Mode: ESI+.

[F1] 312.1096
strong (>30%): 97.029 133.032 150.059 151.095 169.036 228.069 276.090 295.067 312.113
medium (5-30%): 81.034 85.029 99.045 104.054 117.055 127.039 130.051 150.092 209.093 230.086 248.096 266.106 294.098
Precursor loses 2 H2O to 276.090, CH2O2 to 266.106, C6H10O5 to 150.059. Low-mass fragments fit 130.051 C5H8NO3+, 127.039 C6H7O3+, 117.055 C5H9O3+, 99.045 C5H7O2+, 97.029 C5H5O2+, 85.029 C4H5O2+, 81.034 C5H5O+. Retention time: 2.6 min.

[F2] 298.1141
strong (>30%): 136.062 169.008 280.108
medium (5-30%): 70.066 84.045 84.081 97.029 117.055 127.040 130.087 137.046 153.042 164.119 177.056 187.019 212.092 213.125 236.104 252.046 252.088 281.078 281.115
Precursor loses C6H10O5 to 136.062. Low-mass fragments fit 137.046 C5H5N4O+, 136.062 C5H6N5+, 130.087 C6H12NO2+, 117.055 C5H9O3+, 97.029 C5H5O2+, 84.081 C5H10N+, 84.045 C4H6NO+, 70.066 C4H8N+. Possible markers: 136.062 (protonated adenine), 70.066 (proline immonium). Retention time: 2.6 min.

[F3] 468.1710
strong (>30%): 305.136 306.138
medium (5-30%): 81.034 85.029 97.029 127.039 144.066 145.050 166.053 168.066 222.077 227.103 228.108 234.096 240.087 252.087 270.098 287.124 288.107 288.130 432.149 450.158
Best ion formula, uncertain: C18H30NO13+. This ion alone may not settle the call. Retention time: 2.6 min.

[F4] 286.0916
strong (>30%): 286.093 [C12H16NO7+ precursor]
medium (5-30%): 70.066 [C4H8N+] 72.082 [C4H10N+] 84.082 [C5H10N+] 97.029 [C5H5O2+ loss of C7H11NO5] 124.076 [C7H10NO+ loss of C5H6O6] 126.055 [C6H8NO2+ loss of C6H8O5] 126.092 [C7H12NO+ loss of C5H4O6] 142.087 [C7H12NO2+ loss of C5H4O5] 154.051 [C7H8NO3+ loss of C5H8O4] 157.008 175.019 204.065 226.119 227.103 232.062 [C12H10NO4+ loss of 3 H2O] 240.095 244.040 250.071 [C12H12NO5+ loss of 2 H2O] 268.082 [C12H14NO6+ loss of H2O] 268.119 269.115
Best ion formula, uncertain: C12H16NO7+. Retention time: 2.6 min.

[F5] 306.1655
strong (>30%): 72.082 [C4H10N+] 144.066 [C6H10NO3+ loss of C6H14N2O3] 173.129 [C8H17N2O2+ loss of C4H7NO4] 210.077 [C10H12NO4+ loss of C2H12N2O2] 270.097 288.108
medium (5-30%): 74.061 [C3H8NO+] 81.034 [C5H5O+] 97.029 [C5H5O2+] 146.093 [C5H12N3O2+ loss of C7H12O4] 162.077 [C6H12NO4+ loss of C6H12N2O2] 174.077 [C7H12NO4+ loss of C5H12N2O2] 186.076 [C8H12NO4+ loss of C4H12N2O2] 194.082 [C10H12NO3+ loss of C2H12N2O3] 207.098 [C7H15N2O5+ loss of C5H9NO] 223.145 228.086 240.087 242.103 [C11H16NO5+ loss of CH8N2O] 252.086 260.112 288.144
The ion is C12H24N3O6+. This ion alone may not settle the call. Retention time: 2.6 min.

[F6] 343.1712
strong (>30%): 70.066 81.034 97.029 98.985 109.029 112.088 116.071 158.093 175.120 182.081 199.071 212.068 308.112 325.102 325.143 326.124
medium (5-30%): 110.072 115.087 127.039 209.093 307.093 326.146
Precursor loses NH3 to 326.146. Low-mass fragments fit 158.093 C6H12N3O2+, 127.039 C6H7O3+, 116.071 C5H10NO2+, 115.087 C5H11N2O+, 112.088 C5H10N3+, 110.072 C5H8N3+, 109.029 C6H5O2+, 97.029 C5H5O2+, 81.034 C5H5O+, 70.066 C4H8N+. Possible markers: 110.072 (histidine immonium), 70.066 (proline immonium). Retention time: 2.6 min.

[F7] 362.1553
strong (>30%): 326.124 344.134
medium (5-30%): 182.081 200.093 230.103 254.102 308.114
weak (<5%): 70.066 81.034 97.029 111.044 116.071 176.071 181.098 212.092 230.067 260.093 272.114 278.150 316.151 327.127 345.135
The ion is C14H24N3O8+. This ion alone may not settle the call. Much of the strong signal is not assigned to this ion. Retention time: 2.6 min.

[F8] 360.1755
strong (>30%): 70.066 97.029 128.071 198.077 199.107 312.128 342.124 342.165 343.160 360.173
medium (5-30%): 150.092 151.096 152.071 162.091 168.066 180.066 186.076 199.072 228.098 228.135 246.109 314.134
Precursor loses C5H8O4 to 228.135. Low-mass fragments fit 150.092 C9H12NO+, 128.071 C6H10NO2+, 97.029 C5H5O2+, 70.066 C4H8N+. Possible markers: 70.066 (proline immonium). Retention time: 2.6 min.

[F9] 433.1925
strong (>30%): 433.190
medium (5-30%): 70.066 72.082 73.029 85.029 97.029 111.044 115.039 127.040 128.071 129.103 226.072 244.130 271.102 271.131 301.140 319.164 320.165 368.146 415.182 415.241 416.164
Low-mass fragments fit 129.103 C6H13N2O+, 128.071 C6H10NO2+, 127.040 C6H7O3+, 115.039 C5H7O3+, 111.044 C6H7O2+, 97.029 C5H5O2+, 85.029 C4H5O2+, 73.029 C3H5O2+, 72.082 C4H10N+, 70.066 C4H8N+. Possible markers: 70.066 (proline immonium). Retention time: 2.6 min.

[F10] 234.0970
strong (>30%): 144.066 [C6H10NO3+ loss of C3H6O3] 170.082 [C8H12NO3+ loss of CH2O2 + H2O] 216.087 [C9H14NO5+ loss of H2O] 216.123 234.098 [C9H16NO6+ precursor]
medium (5-30%): 72.082 [C4H10N+ loss of C5H6O6] 74.061 [C3H8NO+ loss of C6H8O5] 84.081 [C5H10N+ loss of C4H6O6] 85.029 [C4H5O2+ loss of C5H11NO4] 90.056 [C3H8NO2+ loss of C6H8O4] 97.029 [C5H5O2+ loss of C4H11NO4] 98.061 [C5H8NO+ loss of C4H8O5] 102.056 [C4H8NO2+ loss of C5H8O4] 128.071 [C6H10NO2+ loss of C3H6O4] 130.050 [C5H8NO3+ loss of C4H8O3] 152.071 [C8H10NO2+ loss of CH6O4] 163.018 172.061 [C7H10NO4+ loss of C2H6O2] 186.077 [C8H12NO4+ loss of CH4O2] 188.092 [C8H14NO4+ loss of CH2O2] 188.111 198.077 [C9H12NO4+ loss of 2 H2O]
Tentatively CC(NC(C=O)C(O)C(O)C(O)CO)C(=O)O or a related isomer (C9H17NO7, [M+H-H2O]+). Retention time: 2.6 min.
Ranked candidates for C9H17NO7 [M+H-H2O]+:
  CC(NC(C=O)C(O)C(O)C(O)CO)C(=O)O (36%)
  something else (64%)

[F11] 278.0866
strong (>30%): 97.029 [C5H5O2+ loss of C5H11NO6] 116.108 [C6H14NO+ loss of C4H2O7] 242.103 260.114
medium (5-30%): 70.066 [C4H8N+] 81.034 [C5H5O+ loss of C5H11NO7] 84.045 [C4H6NO+ loss of C6H10O7] 85.029 [C4H5O2+ loss of C6H11NO6] 88.040 [C3H6NO2+ loss of C7H10O6] 99.045 [C5H7O2+ loss of C5H9NO6] 116.035 [C4H6NO3+ loss of C6H10O5] 127.039 [C6H7O3+ loss of C4H9NO5] 128.071 [C6H10NO2+ loss of C4H6O6] 130.050 [C5H8NO3+ loss of C5H8O5] 134.045 [C4H8NO4+ loss of C6H8O4] 144.102 [C7H14NO2+ loss of C3H2O6] 145.106 214.071 232.083 [C9H14NO6+ loss of CH2O2] 232.118 260.078 [C10H14NO7+ loss of H2O] 260.149
Best ion formula, uncertain: C10H16NO8+. Retention time: 2.6 min.

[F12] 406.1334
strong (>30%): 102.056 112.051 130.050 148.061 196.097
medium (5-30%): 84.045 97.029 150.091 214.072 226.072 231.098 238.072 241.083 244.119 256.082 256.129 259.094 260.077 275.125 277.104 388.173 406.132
Precursor loses C6H10O4 to 260.077, C6H12O6 to 226.072. Low-mass fragments fit 130.050 C5H8NO3+, 112.051 C4H6N3O+, 102.056 C4H8NO2+, 97.029 C5H5O2+, 84.045 C4H6NO+. Possible markers: 84.045 (glutamate or glutamine fragment). Retention time: 2.6 min.

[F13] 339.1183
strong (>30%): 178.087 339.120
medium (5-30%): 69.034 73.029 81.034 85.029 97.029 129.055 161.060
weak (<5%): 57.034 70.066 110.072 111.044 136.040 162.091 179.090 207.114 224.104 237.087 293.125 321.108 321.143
Low-mass fragments fit 129.055 C6H9O3+, 97.029 C5H5O2+, 85.029 C4H5O2+, 81.034 C5H5O+, 73.029 C3H5O2+, 69.034 C4H5O+. Retention time: 2.6 min.

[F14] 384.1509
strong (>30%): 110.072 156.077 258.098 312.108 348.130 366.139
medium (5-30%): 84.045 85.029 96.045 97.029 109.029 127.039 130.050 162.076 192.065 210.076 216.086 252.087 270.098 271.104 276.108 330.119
Low-mass fragments fit 156.077 C6H10N3O2+, 130.050 C5H8NO3+, 110.072 C5H8N3+, 109.029 C6H5O2+, 97.029 C5H5O2+, 96.045 C5H6NO+, 85.029 C4H5O2+, 84.045 C4H6NO+. Possible markers: 110.072 (histidine immonium), 84.045 (glutamate or glutamine fragment). Retention time: 2.6 min.

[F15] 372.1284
strong (>30%): 70.066 [C4H8N+] 97.029 [C5H5O2+] 210.077 [C10H12NO4+ loss of C6H10O5] 336.109 [C16H18NO7+ loss of 2 H2O] 354.119 [C16H20NO8+ loss of H2O] 354.176 372.132 [C16H22NO9+ precursor]
medium (5-30%): 81.034 [C5H5O+] 84.045 [C4H6NO+] 85.029 [C4H5O2+] 109.029 [C6H5O2+] 115.040 [C5H7O3+] 127.040 [C6H7O3+] 130.050 [C5H8NO3+] 169.098 204.099 208.061 [C10H10NO4+ loss of C6H12O5] 222.077 [C11H12NO4+ loss of C5H10O5] 238.072 [C11H12NO5+ loss of C5H10O4] 240.086 306.109 326.126 [C15H20NO7+ loss of CH2O2]
Best ion formula, uncertain: C16H22NO9+. Retention time: 2.6 min.

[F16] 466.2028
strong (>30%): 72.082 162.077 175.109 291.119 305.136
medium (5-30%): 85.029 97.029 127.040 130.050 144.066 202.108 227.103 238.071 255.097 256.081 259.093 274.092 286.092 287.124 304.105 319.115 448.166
Low-mass fragments fit 144.066 C6H10NO3+, 130.050 C5H8NO3+, 127.040 C6H7O3+, 97.029 C5H5O2+, 85.029 C4H5O2+, 72.082 C4H10N+. Retention time: 2.6 min.

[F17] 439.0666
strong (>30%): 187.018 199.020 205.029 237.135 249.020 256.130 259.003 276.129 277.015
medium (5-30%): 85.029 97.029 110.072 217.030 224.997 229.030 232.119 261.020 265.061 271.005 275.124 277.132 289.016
Precursor loses C6H10O5 to 277.015. Low-mass fragments fit 110.072 C5H8N3+, 97.029 C5H5O2+, 85.029 C4H5O2+. Possible markers: 110.072 (histidine immonium). Retention time: 2.6 min.

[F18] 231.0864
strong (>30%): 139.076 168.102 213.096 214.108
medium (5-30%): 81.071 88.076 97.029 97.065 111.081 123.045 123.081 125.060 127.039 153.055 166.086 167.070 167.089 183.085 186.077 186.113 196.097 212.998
Best ion formula, uncertain: C10H15O6+. Much of the strong signal is not assigned to this ion. Retention time: 2.6 min.

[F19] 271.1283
strong (>30%): 271.130 [C12H19N2O5+ precursor]
medium (5-30%): 70.066 [C4H8N+] 84.081 [C5H10N+ loss of C7H9NO5] 97.029 [C5H5O2+ loss of C7H14N2O3] 142.050 [C6H8NO3+ loss of C6H11NO2] 155.011 168.066 [C8H10NO3+ loss of C4H9NO2] 193.097 [C10H13N2O2+ loss of C2H6O3] 200.092 [C9H14NO4+ loss of C3H5NO] 225.088 [C10H13N2O4+ loss of C2H6O] 253.117
weak (<5%): 81.034 [C5H5O+ loss of C7H14N2O4] 85.029 [C4H5O2+ loss of C8H14N2O3] 111.045 [C6H7O2+ loss of C6H12N2O3] 130.087 [C6H12NO2+ loss of C6H7NO3] 181.098 [C9H13N2O2+ loss of C3H6O3] 211.018 226.107 235.108 253.068 253.089 254.104 [C12H16NO5+ loss of NH3]
Best ion formula, uncertain: C12H19N2O5+. A better scan would help confirm this. Retention time: 2.6 min.

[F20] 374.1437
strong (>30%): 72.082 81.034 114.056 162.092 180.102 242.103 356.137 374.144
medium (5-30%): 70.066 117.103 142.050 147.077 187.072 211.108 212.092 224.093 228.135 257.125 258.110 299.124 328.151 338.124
Precursor loses 2 H2O to 338.124, C5H8O4 to 242.103, C6H10O5 to 212.092. Low-mass fragments fit 147.077 C5H11N2O3+, 142.050 C6H8NO3+, 117.103 C5H13N2O+, 114.056 C5H8NO2+, 81.034 C5H5O+, 72.082 C4H10N+, 70.066 C4H8N+. Possible markers: 70.066 (proline immonium). Tentative formulas, best first: C13H26N3NaO6P+ (score 0.14, explains 96%). Retention time: 2.6 min.

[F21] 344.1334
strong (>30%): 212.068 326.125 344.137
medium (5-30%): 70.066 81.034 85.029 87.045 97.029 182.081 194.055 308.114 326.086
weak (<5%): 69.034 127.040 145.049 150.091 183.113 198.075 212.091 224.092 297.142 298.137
Precursor loses H2O to 326.125, 2 H2O to 308.114, C6H10O5 to 182.081. Low-mass fragments fit 127.040 C6H7O3+, 97.029 C5H5O2+, 87.045 C4H7O2+, 85.029 C4H5O2+, 81.034 C5H5O+, 70.066 C4H8N+, 69.034 C4H5O+. Possible markers: 70.066 (proline immonium). Retention time: 2.6 min.

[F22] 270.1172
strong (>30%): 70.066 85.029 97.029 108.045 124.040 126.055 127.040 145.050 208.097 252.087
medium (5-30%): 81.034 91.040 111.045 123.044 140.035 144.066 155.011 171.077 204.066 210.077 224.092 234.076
Low-mass fragments fit 171.077 C7H11N2O3+, 144.066 C6H10NO3+, 140.035 C6H6NO3+, 127.040 C6H7O3+, 126.055 C6H8NO2+, 124.040 C6H6NO2+, 123.044 C7H7O2+, 111.045 C6H7O2+, 108.045 C6H6NO+, 97.029 C5H5O2+, 91.040 C3H7O3+, 85.029 C4H5O2+, 81.034 C5H5O+, 70.066 C4H8N+. Possible markers: 70.066 (proline immonium). Retention time: 2.6 min.

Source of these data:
Source given for the study: cereal vinegar sediment (food)
MS platform: Q Exactive HF-X
Study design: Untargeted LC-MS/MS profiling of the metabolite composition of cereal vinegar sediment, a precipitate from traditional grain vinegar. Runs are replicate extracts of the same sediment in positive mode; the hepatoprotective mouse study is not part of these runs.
Material: cereal vinegar sediment
Method: positive mode, HSS T3, Q Exactive HF-X
Extract: 80% methanol
Data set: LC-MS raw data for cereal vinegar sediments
Tags: cereal vinegar sediment, LC-MS
